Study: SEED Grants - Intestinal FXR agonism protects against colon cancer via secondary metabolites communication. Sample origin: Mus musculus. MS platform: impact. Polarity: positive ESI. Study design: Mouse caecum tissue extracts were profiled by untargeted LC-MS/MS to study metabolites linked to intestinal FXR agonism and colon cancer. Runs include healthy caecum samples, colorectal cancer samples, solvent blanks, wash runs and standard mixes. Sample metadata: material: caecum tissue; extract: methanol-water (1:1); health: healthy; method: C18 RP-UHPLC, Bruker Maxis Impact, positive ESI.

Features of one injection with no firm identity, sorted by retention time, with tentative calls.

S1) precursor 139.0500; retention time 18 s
+++ 40-100%: 93.045 [C5H5N2+ loss of CH2O2], 121.039 [C6H5N2O+ loss of H2O]. ++ 10-40%: 81.045 [C4H5N2+ loss of C2H2O2], 94.048, 95.062, 119.035, 137.046, 139.050. + 0-10%: 96.064, 97.080, 110.042, 112.039, 120.018, 121.072, 122.036, 123.053, 126.057.
Result: Likely Urocanic acid, O=C(O)C=Cc1cnc[nH]1 (C6H6N2O2, [M+H]+). Class: Azoles. This scan alone may not settle the call.
Possible structures for C6H6N2O2 [M+H]+ (probability): Urocanic acid, O=C(O)C=Cc1cnc[nH]1, p=0.78; 2-(1H-pyrimidin-6-ylidene)acetic acid, O=C(O)C=C1C=CN=CN1, p=0.06; none of these, p=0.16

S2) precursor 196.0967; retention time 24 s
+++ 40-100%: 96.045 [C5H6NO+ loss of C5H8O2], 137.046. ++ 10-40%: 94.037, 94.066 [C6H8N+ loss of C4H6O3], 97.050, 108.043 [C6H6NO+ loss of C4H8O2], 110.033, 119.036, 121.074, 123.071, 125.060 [C7H9O2+ loss of C3H5NO], 135.090, 138.053 [C7H8NO2+ loss of C3H6O], 146.059 [C9H8NO+ loss of CH6O2], 149.106, 151.031, 177.079, 177.102. + 0-10%: 107.050 [C7H7O+ loss of C3H7NO2], 122.035, 178.085 [C10H12NO2+ loss of H2O], 194.079.
Result: Ion formula probably C10H14NO3+.

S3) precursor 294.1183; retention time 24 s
+++ 40-100%: 138.056 [C7H8NO2+ loss of C4H12O6]. ++ 10-40%: 96.045 [C5H6NO+ loss of C6H14O7], 98.059 [C5H8NO+ loss of C6H12O7], 116.069 [C5H10NO2+ loss of C6H10O6], 126.054 [C6H8NO2+ loss of C5H12O6], 134.060 [C8H8NO+ loss of C3H12O7], 136.075 [C8H10NO+ loss of C3H10O7], 144.066 [C6H10NO3+ loss of C5H10O5], 153.055 [C8H9O3+ loss of C3H11NO5], 163.090, 180.087 [C6H14NO5+ loss of C5H6O3], 204.079, 214.050, 230.139, 231.077, 232.065, 258.131. + 0-10%: 139.051, 161.067, 169.049 [C8H9O4+ loss of C3H11NO4], 184.099, 189.063.
Result: Tentatively N-Acetylmuramic Acid, CC(=O)NC1C(O)OC(CO)C(O)C1OC(C)C(=O)O (C11H19NO8, [M+H]+).
Possible structures for C11H19NO8 [M+H]+ (probability): N-Acetylmuramic Acid, CC(=O)NC1C(O)OC(CO)C(O)C1OC(C)C(=O)O, p=0.66; 2-Acetamido-4-O-(1-carboxyethyl)-2-deoxyglucose, CC(=O)NC1C(O)OC(CO)C(OC(C)C(=O)O)C1O, p=0.05; none of these, p=0.29

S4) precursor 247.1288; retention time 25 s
+++ 40-100%: 84.045 [C4H6NO+ loss of C6H13NO4], 156.100 [C8H14NO2+ loss of C2H5NO3], 184.096 [C9H14NO3+ loss of CH5NO2]. ++ 10-40%: 84.080 [C5H10N+ loss of C5H9NO5], 101.059 [C5H9O2+ loss of C5H10N2O3], 102.054 [C4H8NO2+ loss of C6H11NO3], 110.067, 115.055 [C9H7+ loss of CH12N2O5], 130.049 [C5H8NO3+ loss of C5H11NO2], 138.055 [C7H8NO2+ loss of C3H11NO3], 139.095, 182.117, 185.100, 200.128, 203.122, 228.127, 230.101 [C10H16NO5+ loss of NH3]. + 0-10%: 112.073, 128.105 [C7H14NO+ loss of C3H5NO4], 137.102, 186.106, 200.072.
Result: Ion formula probably C10H19N2O5+.
Possible structures for C10H18N2O5 [M+H]+ (probability): gamma-glutamylvaline, CC(C)C(NC(=O)CCC(N)C(=O)O)C(=O)O, p=0.23; Boc-Gln-OH, CC(C)(C)OC(=O)NC(CCC(N)=O)C(=O)O, p=0.04; none of these, p=0.73

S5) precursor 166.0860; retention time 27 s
+++ 40-100%: 103.054 [C8H7+ loss of CH5NO2], 120.081 [C8H10N+ loss of CH2O2]. ++ 10-40%: 91.055 [C7H7+ loss of C2H5NO2], 104.058. + 0-10%: 93.072, 102.048, 118.064, 119.072, 121.083.
Result: Tentatively Phenylalanine, NC(Cc1ccccc1)C(=O)O or a related isomer (C9H11NO2, [M+H]+).
Possible structures for C9H11NO2 [M+H]+ (probability): Phenylalanine, NC(Cc1ccccc1)C(=O)O, p=0.36; none of these, p=0.64

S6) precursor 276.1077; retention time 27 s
+++ 40-100%: 138.055 [C7H8NO2+ loss of C4H10O5]. ++ 10-40%: 96.044 [C5H6NO+ loss of C6H12O6], 97.028 [C5H5O2+ loss of C6H13NO5], 100.075 [C5H10NO+ loss of C6H8O6], 104.054, 124.074 [C7H10NO+ loss of C4H8O6], 128.070 [C6H10NO2+ loss of C5H8O5], 139.059, 142.087 [C7H12NO2+ loss of C4H6O5], 144.066 [C6H10NO3+ loss of C5H8O4], 166.085 [C9H12NO2+ loss of C2H6O5], 168.067, 214.070 [C9H12NO5+ loss of C2H6O2], 214.143. + 0-10%: 84.044 [C4H6NO+ loss of C7H12O6], 98.064, 130.047, 130.087 [C6H12NO2+ loss of C5H6O5], 139.040, 145.068, 175.099, 188.060.
Result: Ion formula probably C11H18NO7+.
Possible structures (probability): N-Acetylmuramic Acid, CC(=O)NC1C(O)OC(CO)C(O)C1OC(C)C(=O)O as [M+H-H2O]+, p=0.30; (5-acetamido-3,4,6-trihydroxyoxan-2-yl)methyl prop-2-enoate, C=CC(=O)OCC1OC(O)C(NC(C)=O)C(O)C1O as [M+H]+, p=0.03; none of these, p=0.67

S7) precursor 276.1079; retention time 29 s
+++ 40-100%: 138.054 [C7H8NO2+ loss of C4H10O5]. ++ 10-40%: 84.043 [C4H6NO+ loss of C7H12O6], 96.048, 126.055 [C6H8NO2+ loss of C5H10O5], 128.071 [C6H10NO2+ loss of C5H8O5], 144.068, 168.064 [C8H10NO3+ loss of C3H8O4], 184.098. + 0-10%: 98.060 [C5H8NO+ loss of C6H10O6], 100.077 [C5H10NO+ loss of C6H8O6], 122.060 [C7H8NO+ loss of C4H10O6], 130.046, 133.031, 139.056, 142.087 [C7H12NO2+ loss of C4H6O5], 145.069, 166.083, 200.057 [C8H10NO5+ loss of C3H8O2], 210.074 [C10H12NO4+ loss of CH6O3], 214.142, 260.080, 260.129.
Result: Ion formula probably C11H18NO7+.
Possible structures for C11H19NO8 [M+H-H2O]+ (probability): N-Acetylmuramic Acid, CC(=O)NC1C(O)OC(CO)C(O)C1OC(C)C(=O)O, p=0.35; 2-Acetamido-4-O-(1-carboxyethyl)-2-deoxyglucose, CC(=O)NC1C(O)OC(CO)C(OC(C)C(=O)O)C1O, p=0.03; none of these, p=0.62

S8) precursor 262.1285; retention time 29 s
+++ 40-100%: 120.080 [C8H10N+ loss of C3H10O6], 128.069 [C6H10NO2+ loss of C5H10O4]. ++ 10-40%: 99.045 [C5H7O2+ loss of C6H13NO4], 100.077 [C5H10NO+ loss of C6H10O5], 103.053 [C8H7+ loss of C3H13NO6], 129.073, 140.071 [C7H10NO2+ loss of C4H10O4], 154.083, 160.085, 166.084 [C9H12NO2+ loss of C2H8O4], 182.117 [C10H16NO2+ loss of CH4O4], 199.097 [C10H15O4+ loss of CH5NO2], 200.121. + 0-10%: 84.081 [C5H10N+ loss of C6H10O6], 110.056, 117.052 [C5H9O3+ loss of C6H11NO3], 158.074, 161.089, 164.067, 175.098, 187.098, 217.101.
Result: Composition C11H20NO6+; not identified further. This scan alone may not settle the call.
Possible structures (probability): COC1OC(C)C(NC(=O)C(O)CCO)C(O)C1O as [M+H-H2O]+, p=0.13; COC1OC(C)C(OC(C)=O)C(NC(C)=O)C1O as [M+H]+, p=0.03; none of these, p=0.84

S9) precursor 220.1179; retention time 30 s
+++ 40-100%: 124.075 [C7H10NO+ loss of C2H8O4]. ++ 10-40%: 95.051 [C6H7O+ loss of C3H11NO4], 96.080 [C6H10N+ loss of C3H8O5], 98.022 [C4H4NO2+ loss of C5H14O3], 112.110 [C7H14N+ loss of C2H4O5], 113.059 [C6H9O2+ loss of C3H9NO3], 115.054, 117.070, 128.050, 130.066 [C9H8N+ loss of H10O5], 132.047, 133.065, 134.065, 142.066, 142.085 [C7H12NO2+ loss of C2H6O3], 145.076, 149.076, 153.042, 172.137, 176.072, 184.091, 202.105 [C9H16NO4+ loss of H2O].
Result: Tentatively pantothenic acid, CC(C)(CO)C(O)C(=O)NCCC(=O)O (C9H17NO5, [M+H]+). This scan alone may not settle the call.
Possible structures for C9H17NO5 [M+H]+ (probability): pantothenic acid, CC(C)(CO)C(O)C(=O)NCCC(=O)O, p=0.54; none of these, p=0.46

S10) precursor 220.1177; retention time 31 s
+++ 40-100%: 124.076 [C7H10NO+ loss of C2H8O4]. ++ 10-40%: 95.050 [C6H7O+ loss of C3H11NO4], 96.082, 98.023 [C4H4NO2+ loss of C5H14O3], 115.054, 130.065 [C9H8N+ loss of H10O5], 132.046, 133.066, 142.086 [C7H12NO2+ loss of C2H6O3], 145.075, 184.100, 202.107 [C9H16NO4+ loss of H2O]. + 0-10%: 96.047, 110.038, 113.061 [C6H9O2+ loss of C3H9NO3], 116.034 [C4H6NO3+ loss of C5H12O2], 125.079, 128.047, 157.075, 158.059, 158.082 [C7H12NO3+ loss of C2H6O2], 174.088.
Result: Tentatively pantothenic acid, CC(C)(CO)C(O)C(=O)NCCC(=O)O (C9H17NO5, [M+H]+).
Possible structures for C9H17NO5 [M+H]+ (probability): pantothenic acid, CC(C)(CO)C(O)C(=O)NCCC(=O)O, p=0.58; none of these, p=0.42

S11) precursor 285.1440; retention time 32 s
+++ 40-100%: 142.086 [C7H12NO2+ loss of C6H9NO3]. ++ 10-40%: 114.055 [C5H8NO2+ loss of C8H13NO3], 154.085 [C8H12NO2+ loss of C5H9NO3], 156.102 [C8H14NO2+ loss of C5H7NO3], 172.095 [C8H14NO3+ loss of C5H7NO2]. + 0-10%: 94.066 [C6H8N+ loss of C7H13NO5], 95.062, 96.080 [C6H10N+ loss of C7H11NO5], 108.082 [C7H10N+ loss of C6H11NO5], 126.091 [C7H12NO+ loss of C6H9NO4], 136.075 [C8H10NO+ loss of C5H11NO4], 156.083, 161.062, 164.074, 180.065 [C9H10NO3+ loss of C4H11NO2], 182.081 [C9H12NO3+ loss of C4H9NO2], 183.111, 194.086, 208.059 [C10H10NO4+ loss of C3H11NO], 242.138 [C12H20NO4+ loss of HNCO], 269.147, 270.122.
Result: Ion formula probably C13H21N2O5+. This scan alone may not settle the call.

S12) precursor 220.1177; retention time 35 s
+++ 40-100%: 124.076 [C7H10NO+ loss of C2H8O4]. ++ 10-40%: 86.097 [C5H12N+ loss of C4H6O5], 90.055 [C3H8NO2+ loss of C6H10O3], 95.049 [C6H7O+ loss of C3H11NO4], 96.047, 96.082 [C6H10N+ loss of C3H8O5], 98.025 [C4H4NO2+ loss of C5H14O3], 116.035 [C4H6NO3+ loss of C5H12O2], 125.078, 131.066, 137.045 [C4H9O5+ loss of C5H9N], 142.087 [C7H12NO2+ loss of C2H6O3], 184.097 [C9H14NO3+ loss of 2 H2O], 192.064, 202.107 [C9H16NO4+ loss of H2O]. + 0-10%: 85.066 [C5H9O+ loss of C4H9NO4], 94.065 [C6H8N+ loss of C3H10O5], 99.030, 120.061, 130.063 [C9H8N+ loss of H10O5], 174.109, 218.079.
Result: Likely pantothenic acid, CC(C)(CO)C(O)C(=O)NCCC(=O)O (C9H17NO5, [M+H]+).
Possible structures for C9H17NO5 [M+H]+ (probability): pantothenic acid, CC(C)(CO)C(O)C(=O)NCCC(=O)O, p=0.89; none of these, p=0.11

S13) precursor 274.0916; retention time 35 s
+++ 40-100%: 122.059 [C7H8NO+ loss of C4H8O6], 128.070 [C6H10NO2+ loss of C5H6O5], 140.070 [C7H10NO2+ loss of C4H6O5], 164.070 [C9H10NO2+ loss of C2H6O5], 168.066 [C8H10NO3+ loss of C3H6O4], 182.081 [C9H12NO3+ loss of C2H4O4], 192.063 [C10H10NO3+ loss of CH6O4], 210.078. ++ 10-40%: 86.060 [C4H8NO+ loss of C7H8O6], 110.057, 111.044 [C6H7O2+ loss of C5H9NO5], 112.076 [C6H10NO+ loss of C5H6O6], 147.091, 150.054 [C8H8NO2+ loss of C3H8O5], 152.072, 169.073, 174.096, 175.089, 178.086 [C10H12NO2+ loss of CH4O5], 192.100, 211.078, 259.145.
Result: Ion formula probably C11H16NO7+. This scan alone may not settle the call.

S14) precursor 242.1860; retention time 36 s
+++ 40-100%: 113.107 [C6H13N2+ loss of C6H11NO2], 141.102 [C7H13N2O+ loss of C5H11NO], 197.164 [C11H21N2O+ loss of CH3NO], 225.159 [C12H21N2O2+ loss of NH3]. ++ 10-40%: 84.078, 85.039 [C3H5N2O+ loss of C9H19NO], 86.098, 94.065 [C6H8N+ loss of C6H16N2O2], 110.071 [C5H8N3+ loss of C7H16O2], 112.076 [C6H10NO+ loss of C6H14N2O], 113.039 [C9H5+ loss of C3H19N3O2], 114.043, 114.114, 122.059 [C7H8NO+ loss of C5H16N2O], 124.037 [C6H6NO2+ loss of C6H18N2], 149.069, 152.142 [C10H18N+ loss of C2H6N2O2], 160.041, 170.105, 178.048, 181.077, 226.160.
Result: C12H24N3O2+; most likely C12H23N3O2 as [M+H]+. No structure assigned.
Possible structures for C12H23N3O2 [M+H]+ (probability): 3-(4-aminobutyl)-6-(2-methylpropyl)piperazine-2,5-dione, CC(C)CC1NC(=O)C(CCCCN)NC1=O, p=0.27; 3-(4-aminobutyl)-6-[(2S)-butan-2-yl]piperazine-2,5-dione, CCC(C)C1NC(=O)C(CCCCN)NC1=O (in silico), p=0.08; none of these, p=0.65

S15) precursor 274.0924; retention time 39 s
+++ 40-100%: 120.080 [C8H10N+ loss of C3H6O7], 150.055 [C8H8NO2+ loss of C3H8O5], 164.073, 168.065 [C8H10NO3+ loss of C3H6O4], 192.066 [C10H10NO3+ loss of CH6O4], 210.075 [C10H12NO4+ loss of CH2O2 + H2O]. ++ 10-40%: 91.054 [C7H7+ loss of C4H9NO7], 113.031, 118.065 [C8H8N+ loss of C3H8O7], 122.060 [C7H8NO+ loss of C4H8O6], 128.070 [C6H10NO2+ loss of C5H6O5], 140.070 [C7H10NO2+ loss of C4H6O5], 147.092, 148.075 [C9H10NO+ loss of C2H6O6], 151.056, 175.085, 178.048 [C9H8NO3+ loss of C2H8O4], 182.081 [C9H12NO3+ loss of C2H4O4], 193.068, 196.062 [C9H10NO4+ loss of C2H6O3], 231.151, 259.143.
Result: C11H16NO7+; most likely C11H15NO7 as [M+H]+. No structure assigned.

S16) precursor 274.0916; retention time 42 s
+++ 40-100%: 164.070 [C9H10NO2+ loss of C2H6O5], 168.066 [C8H10NO3+ loss of C3H6O4], 192.067 [C10H10NO3+ loss of CH6O4], 210.077 [C10H12NO4+ loss of CH2O2 + H2O]. ++ 10-40%: 91.053 [C7H7+ loss of C4H9NO7], 94.065 [C6H8N+ loss of C5H8O7], 98.064, 110.065, 120.089, 121.065 [C8H9O+ loss of C3H7NO6], 122.061 [C7H8NO+ loss of C4H8O6], 128.077, 132.043 [C8H6NO+ loss of C3H10O6], 140.069 [C7H10NO2+ loss of C4H6O5], 150.055 [C8H8NO2+ loss of C3H8O5], 175.077, 178.049 [C9H8NO3+ loss of C2H8O4], 182.081 [C9H12NO3+ loss of C2H4O4], 195.073, 196.062, 231.148, 259.145.
Result: C11H16NO7+; most likely C11H15NO7 as [M+H]+. No structure assigned. This scan alone may not settle the call.

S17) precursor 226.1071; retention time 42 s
+++ 40-100%: 126.055 [C6H8NO2+ loss of C5H8O2], 146.060 [C9H8NO+ loss of C2H8O3]. ++ 10-40%: 110.033, 118.065 [C8H8N+ loss of C3H8O4], 120.080 [C8H10N+ loss of C3H6O4], 128.048 [C9H6N+ loss of C2H10O4], 136.015, 153.038, 154.025, 226.106 [C11H16NO4+ (precursor)]. + 0-10%: 89.037 [C7H5+ loss of C4H11NO4], 91.054 [C7H7+ loss of C4H9NO4], 96.044 [C5H6NO+ loss of C6H10O3], 121.094, 122.084, 127.039 [C6H7O3+ loss of C5H9NO], 134.064, 140.109, 148.067, 151.088, 164.033 [C8H6NO3+ loss of C3H10O], 182.082 [C9H12NO3+ loss of C2H4O].
Result: Ion formula probably C11H16NO4+. This scan alone may not settle the call.

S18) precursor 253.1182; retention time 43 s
+++ 40-100%: 120.080 [C8H10N+ loss of C4H7NO4]. ++ 10-40%: 112.040 [C5H6NO2+ loss of C7H11NO2], 137.046, 146.096 [C10H12N+ loss of C2H5NO4]. + 0-10%: 103.054 [C8H7+ loss of C4H10N2O4], 107.053, 121.084, 131.048, 134.067, 136.072, 138.050, 139.056, 140.031, 143.074, 148.111 [C10H14N+ loss of C2H3NO4], 149.058 [C9H9O2+ loss of C3H8N2O2], 160.074, 175.125, 191.082, 192.049, 207.111 [C11H15N2O2+ loss of CH2O2], 253.119 [C12H17N2O4+ (precursor)].
Result: Ion formula probably C12H17N2O4+. This scan alone may not settle the call.

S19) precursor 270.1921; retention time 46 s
+++ 40-100%: 183.148 [C10H19N2O+ loss of C2H5N3O], 211.144 [C11H19N2O2+ loss of CH5N3]. ++ 10-40%: 98.060 [C5H8NO+ loss of C7H16N4O], 138.128 [C9H16N+ loss of C3H8N4O2], 141.102 [C7H13N2O+ loss of C5H11N3O], 162.055, 166.121 [C10H16NO+ loss of C2H8N4O], 181.030, 212.148, 224.074, 270.190 [C12H24N5O2+ (precursor)]. + 0-10%: 86.098, 110.059 [C6H8NO+ loss of C6H16N4O], 113.108 [C6H13N2+ loss of C6H11N3O2], 131.047 [C9H7O+ loss of C3H17N5O], 145.063, 159.043, 160.050, 177.078, 184.152, 197.063, 209.051.
Result: Tentatively cyclo(L-Leu-Arg), CC(C)CC1NC(=O)C(CCCNC(=N)N)NC1=O or a related isomer (C12H23N5O2, [M+H]+). Class: Carboxylic acids and derivatives.
Possible structures for C12H23N5O2 [M+H]+ (probability): cyclo(L-Leu-Arg), CC(C)CC1NC(=O)C(CCCNC(=N)N)NC1=O, p=0.43; CCC(C)C1NC(=O)C(CCCNC(=N)N)NC1=O (in silico), p=0.06; none of these, p=0.51

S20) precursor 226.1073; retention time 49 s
+++ 40-100%: 126.054 [C6H8NO2+ loss of C5H8O2]. ++ 10-40%: 120.078, 127.059, 135.091, 149.072, 150.078, 178.073, 179.078, 226.106 [C11H16NO4+ (precursor)]. + 0-10%: 103.049, 107.050 [C7H7O+ loss of C4H9NO3], 120.063, 121.080, 123.089, 133.965, 137.072, 151.082, 162.077 [C6H12NO4+ loss of C5H4], 163.084, 181.097, 191.082, 209.090.
Result: Ion formula probably C11H16NO4+.

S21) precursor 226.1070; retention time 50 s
+++ 40-100%: 126.055 [C6H8NO2+ loss of C5H8O2]. ++ 10-40%: 134.085, 137.069, 150.079, 161.109, 196.089, 226.104. + 0-10%: 86.098, 93.072, 115.056, 116.069 [C5H10NO2+ loss of C6H6O2], 120.081 [C8H10N+ loss of C3H6O4], 122.086, 127.057, 132.082 [C9H10N+ loss of C2H6O4], 136.079, 146.080 [C6H12NO3+ loss of C5H4O], 149.068, 166.144, 177.138, 181.100, 197.091.
Result: Ion formula probably C11H16NO4+. This scan alone may not settle the call.

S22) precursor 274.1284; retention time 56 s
+++ 40-100%: 128.069 [C6H10NO2+ loss of C6H10O4], 150.090 [C9H12NO+ loss of C3H8O5], 174.091 [C11H12NO+ loss of CH8O5], 178.085 [C10H12NO2+ loss of C2H8O4], 192.101 [C11H14NO2+ loss of CH6O4], 210.113 [C11H16NO3+ loss of CH2O2 + H2O]. ++ 10-40%: 99.070, 110.059 [C6H8NO+ loss of C6H12O5], 111.043 [C6H7O2+ loss of C6H13NO4], 122.097 [C8H12N+ loss of C4H8O6], 126.057, 127.063, 136.074 [C8H10NO+ loss of C4H10O5], 140.071 [C7H10NO2+ loss of C5H10O4], 160.077 [C10H10NO+ loss of C2H10O5], 164.107 [C10H14NO+ loss of C2H6O5], 168.102 [C9H14NO2+ loss of C3H6O4], 183.092, 184.097 [C9H14NO3+ loss of C3H6O3], 196.098 [C10H14NO3+ loss of C2H6O3], 220.095 [C12H14NO3+ loss of 3 H2O], 238.107 [C12H16NO4+ loss of 2 H2O].
Result: C12H20NO6+; most likely C12H19NO6 as [M+H]+. No structure assigned.
Possible structures for C12H19NO6 [M+H]+ (probability): CC(=O)C(CCC(=O)O)NC(CCC(=O)O)C(C)=O (in silico), p=0.07; Mycosporine-GABA, COC1=C(NCCCC(=O)O)CC(O)(CO)CC1=O, p=0.06; none of these, p=0.87
